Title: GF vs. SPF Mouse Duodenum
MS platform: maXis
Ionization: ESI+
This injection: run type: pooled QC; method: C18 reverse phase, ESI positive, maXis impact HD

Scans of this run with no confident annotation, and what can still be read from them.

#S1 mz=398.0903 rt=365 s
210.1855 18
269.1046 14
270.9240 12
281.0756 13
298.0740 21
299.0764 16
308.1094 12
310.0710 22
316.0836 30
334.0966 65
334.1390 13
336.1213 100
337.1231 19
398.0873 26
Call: Formula: undetermined. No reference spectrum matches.

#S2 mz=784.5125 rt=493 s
86.1002 12
146.9857 12
184.0742 100 C5H15NO4P+
239.2294 20
313.2776 16 C22H35N+•
452.3462 11
577.5234 11 C40H67NO+•
599.5017 12 C39H67O4+
600.4983 24 C38H66NO4+
656.9649 12
667.4908 16
723.5063 11
725.5600 14
782.5585 13
Call: Ion C42H75NO10P+, likely [M+H]+ of C42H74NO10P; structure open. Likely class: Glycerophospholipids. Confidence 0.71.

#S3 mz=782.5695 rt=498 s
111.1104 13
177.1811 12
184.0725 100 C5H15NO4P+
185.0781 14
313.2703 18
361.2753 23 C23H37O3+
437.1957 12
599.4944 24
600.5167 17 C42H66NO+
664.4705 12 C38H67NO6P+
666.4803 16 C42H67O4P+•
726.5427 12 C41H77NO7P+
780.2931 12
782.5700 22 C44H81NO8P+ (precursor)
Call: Probably PC 36:4, C44H80NO8P, as [M+H]+. Confidence 0.75.

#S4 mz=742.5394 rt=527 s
86.1113 11
149.1298 10
184.0724 100 C5H15NO4P+
265.2433 9
282.0526 9 C12H13NO5P+
295.9405 9
337.2788 9
433.2398 16
574.4370 13
599.5120 16
600.5082 11
601.5238 19
602.5283 10 C35H73NO4P+
605.5457 13
Call: Ion formula probably C41H77NO8P+. Likely class: Glycerophospholipids. Confidence 0.75.

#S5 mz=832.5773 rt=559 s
125.0028 24
146.9863 15
184.0729 100
184.1081 13
185.0770 17
623.4857 16
626.5238 14 C35H74NNaO4P+
647.5028 23
651.5350 29
652.5347 14
771.4879 20
828.5409 15
829.7258 14
830.5652 15
Call: Ion formula probably C46H84NNaO8P+. This ion alone may not settle the call. Confidence 0.54.

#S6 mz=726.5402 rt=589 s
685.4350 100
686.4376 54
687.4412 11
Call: Ion formula probably C41H77NO7P+. Much of the strong signal is not assigned to this ion.

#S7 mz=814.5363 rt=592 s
146.9842 9 C4H4O4P+
152.0764 9
158.8599 10
184.0734 100 C5H15NO4P+
185.0782 12
381.2758 9 C19H42O5P+
485.0214 8
625.5457 9
673.5024 10
727.5052 8 C44H72O6P+
771.4902 11
773.4944 8
810.5892 8
814.5286 8 C47H77NO8P+ (precursor)
Call: Ion formula probably C47H77NO8P+.

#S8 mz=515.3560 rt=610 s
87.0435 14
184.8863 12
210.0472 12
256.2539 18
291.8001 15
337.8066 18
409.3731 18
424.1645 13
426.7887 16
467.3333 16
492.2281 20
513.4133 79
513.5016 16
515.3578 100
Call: Small ions: 87.0435 C4H7O2+. Formula: undetermined. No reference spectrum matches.

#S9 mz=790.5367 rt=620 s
120.9638 5
164.0077 17
184.0729 100 C5H15NO4P+
185.0729 6
486.2918 5
627.5270 6
649.5132 7
651.5369 20 C43H71O4+
653.5502 7 C43H73O4+
747.4891 10
748.4971 5
787.6063 4
788.6102 5
790.5399 24 C45H77NO8P+ (precursor)
Call: Ion formula probably C45H77NO8P+. Likely class: Glycerophospholipids. Confidence 0.71.

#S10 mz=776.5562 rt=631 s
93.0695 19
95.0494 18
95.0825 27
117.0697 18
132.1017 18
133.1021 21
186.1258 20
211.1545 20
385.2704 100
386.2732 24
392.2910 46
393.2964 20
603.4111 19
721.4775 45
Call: Ion formula probably C45H79NO7P+.

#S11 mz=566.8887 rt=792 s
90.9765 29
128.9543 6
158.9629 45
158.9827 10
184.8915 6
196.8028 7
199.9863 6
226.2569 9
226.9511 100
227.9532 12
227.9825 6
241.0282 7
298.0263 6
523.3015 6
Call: Likely inorganic or metal-containing ion. Confidence 0.65.

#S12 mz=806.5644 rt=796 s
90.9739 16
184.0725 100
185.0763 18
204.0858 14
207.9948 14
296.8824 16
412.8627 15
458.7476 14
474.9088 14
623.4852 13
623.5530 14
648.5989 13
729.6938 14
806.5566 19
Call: Ion formula probably C46H81NO8P+. This scan alone may not settle the call. Much of the strong signal is not assigned to this ion.
